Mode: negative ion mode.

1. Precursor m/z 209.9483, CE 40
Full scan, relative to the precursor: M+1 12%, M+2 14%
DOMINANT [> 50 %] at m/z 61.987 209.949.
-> Reads as inorganic or metal-containing ion. This scan alone may not settle the call. Observed at 6.0 min.

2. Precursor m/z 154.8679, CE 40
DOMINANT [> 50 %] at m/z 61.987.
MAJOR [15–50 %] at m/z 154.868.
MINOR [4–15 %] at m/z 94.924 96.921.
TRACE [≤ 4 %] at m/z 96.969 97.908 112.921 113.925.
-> Reads as inorganic or metal-containing ion. Observed at 6.1 min.

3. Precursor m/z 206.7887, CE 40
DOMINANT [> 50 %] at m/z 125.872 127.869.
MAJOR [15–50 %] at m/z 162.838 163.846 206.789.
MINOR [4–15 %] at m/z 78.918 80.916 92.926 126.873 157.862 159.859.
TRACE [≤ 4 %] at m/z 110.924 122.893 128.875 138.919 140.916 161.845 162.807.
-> Reads as inorganic or metal-containing ion. Observed at 6.1 min.

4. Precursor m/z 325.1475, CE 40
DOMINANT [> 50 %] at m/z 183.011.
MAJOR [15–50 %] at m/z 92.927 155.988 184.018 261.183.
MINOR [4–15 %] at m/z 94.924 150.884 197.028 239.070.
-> Ion formula probably C17H25O4S-. The spectrum may be mixed. Observed at 6.1 min.
Assigned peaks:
- 184.018 C8H8O3S-•
- 183.011 C8H7O3S- loss of C9H18O
- 155.988 C6H4O3S-•
Ranked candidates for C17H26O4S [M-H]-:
- 4-undecanoylbenzenesulfonic acid, CCCCCCCCCCC(=O)c1ccc(S(=O)(=O)O)cc1 0.11
- not listed 0.89

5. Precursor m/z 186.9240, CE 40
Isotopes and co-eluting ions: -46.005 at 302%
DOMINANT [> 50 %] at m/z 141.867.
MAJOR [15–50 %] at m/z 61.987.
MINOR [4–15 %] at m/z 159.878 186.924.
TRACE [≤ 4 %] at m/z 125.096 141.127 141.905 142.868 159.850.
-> Reads as inorganic or metal-containing ion. Observed at 6.1 min.

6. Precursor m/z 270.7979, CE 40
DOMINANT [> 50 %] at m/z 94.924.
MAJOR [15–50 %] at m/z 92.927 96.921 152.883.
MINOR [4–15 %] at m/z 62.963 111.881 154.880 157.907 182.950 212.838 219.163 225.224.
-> Reads as inorganic or metal-containing ion. Observed at 6.1 min.

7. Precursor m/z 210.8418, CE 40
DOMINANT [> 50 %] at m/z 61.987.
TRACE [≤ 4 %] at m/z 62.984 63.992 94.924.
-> Reads as inorganic or metal-containing ion. The spectrum may be mixed. Observed at 6.0 min.

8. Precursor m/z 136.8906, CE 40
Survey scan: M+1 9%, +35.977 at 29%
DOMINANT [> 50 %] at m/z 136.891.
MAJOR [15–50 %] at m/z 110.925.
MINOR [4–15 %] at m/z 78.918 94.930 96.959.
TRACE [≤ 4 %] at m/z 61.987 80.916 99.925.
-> Reads as inorganic or metal-containing ion. Observed at 6.1 min.

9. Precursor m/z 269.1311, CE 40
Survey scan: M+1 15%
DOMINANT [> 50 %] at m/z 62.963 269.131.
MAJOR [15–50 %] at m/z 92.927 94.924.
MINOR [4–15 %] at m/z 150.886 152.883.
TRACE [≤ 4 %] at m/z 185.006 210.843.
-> Reads as inorganic or metal-containing ion. Observed at 6.1 min.

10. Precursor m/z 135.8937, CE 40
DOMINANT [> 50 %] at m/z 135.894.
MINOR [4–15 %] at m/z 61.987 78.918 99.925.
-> Reads as inorganic or metal-containing ion. Observed at 6.1 min.

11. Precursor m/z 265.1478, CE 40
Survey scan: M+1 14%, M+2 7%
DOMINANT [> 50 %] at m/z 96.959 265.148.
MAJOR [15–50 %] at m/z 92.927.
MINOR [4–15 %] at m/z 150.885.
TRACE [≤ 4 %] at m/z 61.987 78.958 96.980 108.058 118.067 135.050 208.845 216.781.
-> Ranked ion formulas (unconfirmed): C12H25O4S- 0.38. Observed at 6.1 min.

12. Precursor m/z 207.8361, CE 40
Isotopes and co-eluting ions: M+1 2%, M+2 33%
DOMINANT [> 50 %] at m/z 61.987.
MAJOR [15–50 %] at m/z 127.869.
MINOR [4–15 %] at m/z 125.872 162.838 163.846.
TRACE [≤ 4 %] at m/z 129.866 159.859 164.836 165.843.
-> Reads as inorganic or metal-containing ion. Observed at 6.1 min.

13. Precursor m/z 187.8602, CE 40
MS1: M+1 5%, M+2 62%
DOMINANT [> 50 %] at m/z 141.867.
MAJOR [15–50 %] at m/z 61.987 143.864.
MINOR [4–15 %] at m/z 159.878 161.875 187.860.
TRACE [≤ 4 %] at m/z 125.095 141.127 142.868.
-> Reads as inorganic or metal-containing ion. Observed at 6.1 min.

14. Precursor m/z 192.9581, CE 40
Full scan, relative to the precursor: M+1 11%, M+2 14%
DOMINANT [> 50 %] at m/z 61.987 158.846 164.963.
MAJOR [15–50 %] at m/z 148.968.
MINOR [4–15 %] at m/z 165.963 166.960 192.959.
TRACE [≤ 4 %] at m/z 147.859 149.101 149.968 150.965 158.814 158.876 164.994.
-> Reads as inorganic or metal-containing ion. Observed at 6.0 min.

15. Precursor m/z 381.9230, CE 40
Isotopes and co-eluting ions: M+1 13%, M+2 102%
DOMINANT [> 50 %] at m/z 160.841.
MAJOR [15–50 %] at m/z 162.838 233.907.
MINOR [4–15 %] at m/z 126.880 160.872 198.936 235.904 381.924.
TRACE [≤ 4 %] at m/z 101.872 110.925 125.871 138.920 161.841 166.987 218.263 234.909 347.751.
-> Reads as inorganic or metal-containing ion. Observed at 6.0 min.

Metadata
Source: Homo sapiens
Mass spectrometer: Thermo Q Exactive HF-X Orbitrap
Preparation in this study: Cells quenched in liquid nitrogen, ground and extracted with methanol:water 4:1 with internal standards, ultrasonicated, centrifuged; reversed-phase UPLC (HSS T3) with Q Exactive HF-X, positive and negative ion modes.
Genotype: non-targeting control shRNA
Material: gastric cancer cells
Strain: SNU-668 Erastin-resistant
Method: negative ion mode
This injection: treatment: Control
Data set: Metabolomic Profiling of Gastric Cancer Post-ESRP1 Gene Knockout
